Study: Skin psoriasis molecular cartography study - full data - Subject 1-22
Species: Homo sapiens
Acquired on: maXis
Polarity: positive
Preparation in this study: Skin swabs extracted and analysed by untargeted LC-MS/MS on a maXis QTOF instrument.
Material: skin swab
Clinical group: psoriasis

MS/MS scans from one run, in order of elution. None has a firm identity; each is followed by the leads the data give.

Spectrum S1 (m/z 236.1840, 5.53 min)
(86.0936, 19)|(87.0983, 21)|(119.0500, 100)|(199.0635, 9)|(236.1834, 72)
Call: Ion C14H23N2O+, likely [M+H]+ of C14H22N2O; structure open. What was isolated is the M+1 isotope of that ion.

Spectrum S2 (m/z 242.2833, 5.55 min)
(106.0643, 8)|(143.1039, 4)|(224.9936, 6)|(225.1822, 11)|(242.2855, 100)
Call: Tentative composition C16H36N+.

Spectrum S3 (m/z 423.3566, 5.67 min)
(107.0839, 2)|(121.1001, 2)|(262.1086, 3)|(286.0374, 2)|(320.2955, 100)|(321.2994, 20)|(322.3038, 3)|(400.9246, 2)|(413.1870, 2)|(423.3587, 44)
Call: Tentative composition C25H47N2O3+. This scan alone may not settle the call.
Possible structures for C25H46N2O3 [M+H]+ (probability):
  CCCCCC=CCC=CCCCCCCCC(=O)NCCC[N+](C)(C)CC(=O)[O-], p=0.28
  none of these, p=0.72
Fragment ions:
  423.3587 C25H47N2O3+ precursor
  320.2955 C21H38NO+

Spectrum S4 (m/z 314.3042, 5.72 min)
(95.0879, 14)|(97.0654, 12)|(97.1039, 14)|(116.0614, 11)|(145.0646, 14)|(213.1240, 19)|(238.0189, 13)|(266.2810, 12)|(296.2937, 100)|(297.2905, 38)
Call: Ion C19H40NO2+, likely [M+H]+ of C19H39NO2; structure open.

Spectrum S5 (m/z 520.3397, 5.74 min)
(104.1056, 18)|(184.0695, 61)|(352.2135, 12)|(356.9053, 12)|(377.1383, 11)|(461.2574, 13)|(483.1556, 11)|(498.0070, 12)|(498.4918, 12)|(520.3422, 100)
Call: Tentative composition C26H51NO7P+.

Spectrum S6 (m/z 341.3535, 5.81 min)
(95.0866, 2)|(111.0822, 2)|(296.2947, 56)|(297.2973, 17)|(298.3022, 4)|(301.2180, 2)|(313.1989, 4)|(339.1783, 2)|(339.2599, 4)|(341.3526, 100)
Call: Tentative composition C21H45N2O+.
Possible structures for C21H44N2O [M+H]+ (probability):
  N-[2-(dimethylamino)ethyl]heptadecanamide, CCCCCCCCCCCCCCCCC(=O)NCCN(C)C, p=0.20
  N-[3-(dimethylamino)propyl]hexadecanamide, CCCCCCCCCCCCCCCC(=O)NCCCN(C)C, p=0.16
  N-[2-(dimethylamino)ethyl]-N-methylhexadecanamide, CCCCCCCCCCCCCCCC(=O)N(C)CCN(C)C, p=0.05
  none of these, p=0.59
Fragment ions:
  341.3526 C21H45N2O+ precursor
  296.2947 C19H38NO+ (loss of C2H7N)
  95.0866 C7H11+

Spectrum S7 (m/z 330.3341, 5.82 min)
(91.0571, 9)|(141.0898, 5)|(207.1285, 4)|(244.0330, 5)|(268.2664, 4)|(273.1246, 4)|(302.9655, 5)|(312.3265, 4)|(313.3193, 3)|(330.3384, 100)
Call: Tentative composition C20H44NO2+. This scan alone may not settle the call.

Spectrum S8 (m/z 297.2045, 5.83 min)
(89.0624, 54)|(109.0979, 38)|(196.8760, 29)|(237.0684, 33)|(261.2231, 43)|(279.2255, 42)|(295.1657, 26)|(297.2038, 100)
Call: The ion is C15H30NaO4+. Another ion of the same compound would help confirm this.

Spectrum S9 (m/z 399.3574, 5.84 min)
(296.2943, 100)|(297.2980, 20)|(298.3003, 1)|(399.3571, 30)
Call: Likely pendecamaine, CCCCCCCCCCCCCCCC(=O)NCCC[N+](C)(C)CC(=O)[O-] or a close isomer (C23H46N2O3, [M+H]+). Class: Carboxylic acids and derivatives.
Possible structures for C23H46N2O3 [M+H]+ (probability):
  pendecamaine, CCCCCCCCCCCCCCCC(=O)NCCC[N+](C)(C)CC(=O)[O-], p=0.80
  none of these, p=0.20
Fragment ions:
  399.3571 C23H47N2O3+ precursor
  296.2943 C19H38NO+

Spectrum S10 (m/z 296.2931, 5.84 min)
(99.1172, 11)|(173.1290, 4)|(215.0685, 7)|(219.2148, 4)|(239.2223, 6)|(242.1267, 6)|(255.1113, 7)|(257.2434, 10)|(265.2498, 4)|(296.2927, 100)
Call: Tentative composition C19H38NO+. This scan alone may not settle the call.

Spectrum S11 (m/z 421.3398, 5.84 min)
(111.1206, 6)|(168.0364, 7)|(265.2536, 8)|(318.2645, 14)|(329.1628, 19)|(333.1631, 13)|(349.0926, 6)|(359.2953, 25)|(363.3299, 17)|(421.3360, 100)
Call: Tentative composition C23H46N2NaO3+. This scan alone may not settle the call.

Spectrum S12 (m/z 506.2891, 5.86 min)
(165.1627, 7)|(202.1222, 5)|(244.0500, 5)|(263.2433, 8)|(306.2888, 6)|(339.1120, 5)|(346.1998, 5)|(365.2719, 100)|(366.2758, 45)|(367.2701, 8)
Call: Tentative composition C24H45NO8P+. This scan alone may not settle the call.

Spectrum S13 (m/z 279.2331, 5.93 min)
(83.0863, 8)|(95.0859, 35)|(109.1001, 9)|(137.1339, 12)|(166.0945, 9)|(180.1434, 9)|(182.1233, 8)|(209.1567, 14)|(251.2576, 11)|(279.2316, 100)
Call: The ion is C18H31O2+. This scan alone may not settle the call.

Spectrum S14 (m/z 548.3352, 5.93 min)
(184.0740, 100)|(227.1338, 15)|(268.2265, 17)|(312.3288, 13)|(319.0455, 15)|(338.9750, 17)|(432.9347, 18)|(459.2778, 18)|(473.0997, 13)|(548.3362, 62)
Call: Tentative composition C27H51NO8P+.
Fragment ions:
  548.3362 C27H51NO8P+ precursor
  268.2265 C16H30NO2+
  184.0740 C5H15NO4P+

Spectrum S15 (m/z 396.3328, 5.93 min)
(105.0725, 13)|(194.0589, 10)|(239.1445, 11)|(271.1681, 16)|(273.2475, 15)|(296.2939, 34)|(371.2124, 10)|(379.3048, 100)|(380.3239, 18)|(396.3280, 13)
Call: Tentative composition C20H46NO6+. Class: Organooxygen compounds. This scan alone may not settle the call.
Fragment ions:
  396.3280 C20H46NO6+ precursor
  379.3048 C20H43O6+ (loss of NH3)
  296.2939 C19H38NO+

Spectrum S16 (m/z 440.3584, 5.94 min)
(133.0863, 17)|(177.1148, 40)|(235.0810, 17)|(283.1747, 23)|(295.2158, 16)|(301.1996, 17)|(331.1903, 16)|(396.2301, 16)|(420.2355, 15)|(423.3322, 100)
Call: The ion is C22H50NO7+. This scan alone may not settle the call.

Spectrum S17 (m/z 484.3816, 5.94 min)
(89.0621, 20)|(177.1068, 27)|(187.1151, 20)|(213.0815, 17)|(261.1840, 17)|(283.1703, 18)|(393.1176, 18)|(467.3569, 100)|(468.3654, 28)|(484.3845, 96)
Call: The ion is C24H54NO8+. This scan alone may not settle the call.

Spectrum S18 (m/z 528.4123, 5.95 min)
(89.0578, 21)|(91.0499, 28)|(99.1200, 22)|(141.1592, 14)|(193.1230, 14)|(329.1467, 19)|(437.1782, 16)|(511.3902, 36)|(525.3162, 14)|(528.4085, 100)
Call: Tentative composition C26H58NO9+. This scan alone may not settle the call.

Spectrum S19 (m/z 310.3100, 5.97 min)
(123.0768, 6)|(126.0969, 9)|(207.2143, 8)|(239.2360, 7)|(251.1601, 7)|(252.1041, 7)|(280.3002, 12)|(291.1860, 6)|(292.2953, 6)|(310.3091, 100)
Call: Tentative composition C20H40NO+.

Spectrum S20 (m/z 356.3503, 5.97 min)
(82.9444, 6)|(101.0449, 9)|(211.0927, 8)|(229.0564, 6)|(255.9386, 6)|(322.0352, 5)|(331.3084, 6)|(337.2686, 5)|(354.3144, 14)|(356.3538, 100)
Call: Tentative composition C22H46NO2+. This scan alone may not settle the call.

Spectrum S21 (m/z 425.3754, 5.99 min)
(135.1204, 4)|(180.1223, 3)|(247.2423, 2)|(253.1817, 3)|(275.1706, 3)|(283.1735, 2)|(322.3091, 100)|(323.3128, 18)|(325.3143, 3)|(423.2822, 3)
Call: Tentatively CCCCCCCCC=CCCCCCCCC(=O)NCCC[N+](C)(C)CC(=O)[O-] or a related isomer (C25H48N2O3, [M+H]+). This scan alone may not settle the call.
Possible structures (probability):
  CCCCCCCCC=CCCCCCCCC(=O)NCCC[N+](C)(C)CC(=O)[O-] as [M+H]+, p=0.52
  CCCCCCCCC=CCCCCCCCC(=O)NCCC[N+](C)(C)CC(=O)O as [M]+, p=0.07
  none of these, p=0.41
Fragment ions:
  322.3091 C21H40NO+

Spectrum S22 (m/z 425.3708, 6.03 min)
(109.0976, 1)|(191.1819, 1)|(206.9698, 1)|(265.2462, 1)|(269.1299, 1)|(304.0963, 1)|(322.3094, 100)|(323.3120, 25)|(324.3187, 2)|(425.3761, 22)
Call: Tentatively CCCCCCCCC=CCCCCCCCC(=O)NCCC[N+](C)(C)CC(=O)[O-] or a related isomer (C25H48N2O3, [M+H]+).
Possible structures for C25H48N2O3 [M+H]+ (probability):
  CCCCCCCCC=CCCCCCCCC(=O)NCCC[N+](C)(C)CC(=O)[O-], p=0.69
  none of these, p=0.31
Fragment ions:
  425.3761 C25H49N2O3+ precursor
  322.3094 C21H40NO+

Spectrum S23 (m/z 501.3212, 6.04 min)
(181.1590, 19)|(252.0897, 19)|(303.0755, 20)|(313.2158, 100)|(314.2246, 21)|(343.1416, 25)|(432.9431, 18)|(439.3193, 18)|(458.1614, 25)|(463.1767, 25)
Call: Tentative composition C30H45O6+.

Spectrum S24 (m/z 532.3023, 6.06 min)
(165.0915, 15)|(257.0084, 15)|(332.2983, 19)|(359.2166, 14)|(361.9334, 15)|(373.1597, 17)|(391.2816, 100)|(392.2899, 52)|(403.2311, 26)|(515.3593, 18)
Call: Tentative composition C26H47NO8P+. Class: Glycerophospholipids.
Fragment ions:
  392.2899 C20H43NO4P+
  391.2816 C24H39O4+
  359.2166 C15H36O7P+
  165.0915 C10H13O2+

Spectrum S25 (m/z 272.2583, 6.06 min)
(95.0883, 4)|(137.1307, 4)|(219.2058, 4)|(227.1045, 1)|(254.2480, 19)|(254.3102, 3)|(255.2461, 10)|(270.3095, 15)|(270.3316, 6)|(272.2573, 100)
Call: The ion is C16H34NO2+. This scan alone may not settle the call.

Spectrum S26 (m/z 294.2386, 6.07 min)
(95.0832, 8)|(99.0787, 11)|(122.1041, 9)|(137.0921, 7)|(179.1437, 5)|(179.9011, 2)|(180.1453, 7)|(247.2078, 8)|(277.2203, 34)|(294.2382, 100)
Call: Tentative composition C16H33NNaO2+. Another ion of the same compound would help confirm this.

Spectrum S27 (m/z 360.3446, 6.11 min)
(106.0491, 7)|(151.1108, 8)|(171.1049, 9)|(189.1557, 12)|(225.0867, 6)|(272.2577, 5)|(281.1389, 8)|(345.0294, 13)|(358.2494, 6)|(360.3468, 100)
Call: Tentative composition C21H46NO3+. This scan alone may not settle the call.

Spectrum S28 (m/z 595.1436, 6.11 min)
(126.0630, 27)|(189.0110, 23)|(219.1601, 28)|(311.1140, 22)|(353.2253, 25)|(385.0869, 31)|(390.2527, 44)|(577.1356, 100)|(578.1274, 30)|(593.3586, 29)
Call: Tentative composition C30H27O13+. Much of the strong signal is not assigned to this ion.

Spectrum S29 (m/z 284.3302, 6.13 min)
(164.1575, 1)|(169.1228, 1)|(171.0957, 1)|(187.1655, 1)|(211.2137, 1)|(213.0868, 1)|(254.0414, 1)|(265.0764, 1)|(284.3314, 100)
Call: Tentative composition C19H42N+.

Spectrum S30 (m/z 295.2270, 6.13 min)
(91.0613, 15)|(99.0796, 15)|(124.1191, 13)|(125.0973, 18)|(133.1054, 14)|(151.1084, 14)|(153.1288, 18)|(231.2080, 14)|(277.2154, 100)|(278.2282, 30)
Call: Ion C18H31O3+, likely [M+H]+ of C18H30O3; structure open.
